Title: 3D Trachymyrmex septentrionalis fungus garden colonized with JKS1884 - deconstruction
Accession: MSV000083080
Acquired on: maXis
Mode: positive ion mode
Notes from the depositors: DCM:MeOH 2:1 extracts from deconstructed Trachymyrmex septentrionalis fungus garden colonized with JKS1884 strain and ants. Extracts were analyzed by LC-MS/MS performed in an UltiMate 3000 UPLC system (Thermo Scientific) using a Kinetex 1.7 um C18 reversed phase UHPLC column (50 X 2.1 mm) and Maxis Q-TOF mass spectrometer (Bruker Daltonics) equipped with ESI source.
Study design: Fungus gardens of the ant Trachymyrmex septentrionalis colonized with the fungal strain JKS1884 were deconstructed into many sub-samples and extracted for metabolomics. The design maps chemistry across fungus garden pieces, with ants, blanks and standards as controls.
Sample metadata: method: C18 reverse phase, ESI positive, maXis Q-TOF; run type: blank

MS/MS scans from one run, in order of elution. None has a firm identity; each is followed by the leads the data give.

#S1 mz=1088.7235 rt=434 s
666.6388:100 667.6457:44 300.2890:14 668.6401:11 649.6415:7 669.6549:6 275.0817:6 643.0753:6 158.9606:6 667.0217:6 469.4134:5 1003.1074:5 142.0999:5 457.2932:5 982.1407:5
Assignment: Ion formula probably C54H107NO18P+. Likely class: Sphingolipids. Estimated probability 0.73.
Peaks: 300.2890 C18H38NO2+; 666.6388 C42H84NO4+; 669.6549 C46H85O2+
Possible structures for C54H106NO18P [M+H]+ (probability): MIPC t18:0/24:0, CCCCCCCCCCCCCCCCCCCCCCC(O)C(=O)NC(COP(=O)(O)OC1C(O)C(O)C(O)C(O)C1OC1OC(CO)C(O)C(O)C1O)C(O)C(O)CCCCCCCCCCCCCC: 0.18; none of these: 0.82

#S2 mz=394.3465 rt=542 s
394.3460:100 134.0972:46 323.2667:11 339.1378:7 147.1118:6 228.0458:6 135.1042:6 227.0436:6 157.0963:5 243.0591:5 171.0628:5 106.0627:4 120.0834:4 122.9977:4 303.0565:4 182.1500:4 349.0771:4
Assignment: Tentatively DODPA, CC(C)(C)CC(C)(C)c1ccc(Nc2ccc(C(C)(C)CC(C)(C)C)cc2)cc1 (C28H43N, [M+H]+). Likely class: Benzene and substituted derivatives. Estimated probability 0.68.
Peaks: 134.0972 C9H12N+; 135.1042 C9H13N+•; 394.3460 C28H44N+ (precursor)
Possible structures for C28H43N [M+H]+ (probability): DODPA, CC(C)(C)CC(C)(C)c1ccc(Nc2ccc(C(C)(C)CC(C)(C)C)cc2)cc1: 0.68; none of these: 0.32

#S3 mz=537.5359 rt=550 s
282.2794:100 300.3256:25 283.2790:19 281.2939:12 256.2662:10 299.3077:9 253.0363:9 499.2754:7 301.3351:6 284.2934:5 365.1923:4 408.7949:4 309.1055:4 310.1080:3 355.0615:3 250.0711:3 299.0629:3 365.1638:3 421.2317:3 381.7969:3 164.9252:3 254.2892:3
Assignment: Ion formula probably C34H69N2O2+. Estimated probability 0.59.
Peaks: 282.2794 C18H36NO+; 299.3077 C18H39N2O+; 300.3256 C19H42NO+
Possible structures for C34H68N2O2 [M+H]+ (probability): N-[2-(hexadecanoylamino)ethyl]hexadecanamide, CCCCCCCCCCCCCCCC(=O)NCCNC(=O)CCCCCCCCCCCCCCC: 0.38; none of these: 0.62

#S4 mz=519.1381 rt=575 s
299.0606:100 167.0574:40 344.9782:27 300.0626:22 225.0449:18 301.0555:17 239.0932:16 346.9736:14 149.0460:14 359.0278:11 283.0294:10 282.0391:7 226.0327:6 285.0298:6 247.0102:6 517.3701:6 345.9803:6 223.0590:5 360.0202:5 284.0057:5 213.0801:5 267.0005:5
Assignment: Likely siloxane background ion. Estimated probability 0.95.

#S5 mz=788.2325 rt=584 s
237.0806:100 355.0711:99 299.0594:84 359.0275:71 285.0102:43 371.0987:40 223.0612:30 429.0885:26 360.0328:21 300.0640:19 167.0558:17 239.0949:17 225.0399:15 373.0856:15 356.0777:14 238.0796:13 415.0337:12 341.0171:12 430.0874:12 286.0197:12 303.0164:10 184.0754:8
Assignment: Likely siloxane background ion. Estimated probability 0.95.

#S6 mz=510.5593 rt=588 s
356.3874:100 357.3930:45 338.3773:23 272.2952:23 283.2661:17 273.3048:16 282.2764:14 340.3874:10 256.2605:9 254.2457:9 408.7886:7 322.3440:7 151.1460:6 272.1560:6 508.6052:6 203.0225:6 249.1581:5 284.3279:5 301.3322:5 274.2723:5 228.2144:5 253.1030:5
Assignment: Ion formula probably C34H72NO+. A better scan would help confirm this. Estimated probability 0.81.
Peaks: 272.2952 C17H38NO+; 338.3773 C23H48N+ (C11H24O lost); 356.3874 C23H50NO+ (C11H22 lost)

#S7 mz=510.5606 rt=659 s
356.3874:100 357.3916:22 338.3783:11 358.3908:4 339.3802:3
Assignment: Ion formula probably C34H72NO+. Estimated probability 0.72.
Peaks: 338.3783 C23H48N+ (C11H24O lost); 356.3874 C23H50NO+ (C11H22 lost)

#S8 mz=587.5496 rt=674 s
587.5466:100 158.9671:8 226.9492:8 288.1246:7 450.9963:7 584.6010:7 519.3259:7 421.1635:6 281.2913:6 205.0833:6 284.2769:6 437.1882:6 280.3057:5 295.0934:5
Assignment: Ion formula probably C36H72N2NaO2+. This ion alone may not settle the call.

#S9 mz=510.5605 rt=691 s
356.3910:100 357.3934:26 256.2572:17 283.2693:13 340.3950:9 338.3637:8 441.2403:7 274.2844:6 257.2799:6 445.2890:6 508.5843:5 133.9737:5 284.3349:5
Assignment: Ion formula C34H72NO+; adduct and structure open. A better scan would help confirm this. Estimated probability 0.91.
Peaks: 340.3950 C23H50N+ (C11H22O lost); 356.3910 C23H50NO+ (C11H22 lost)
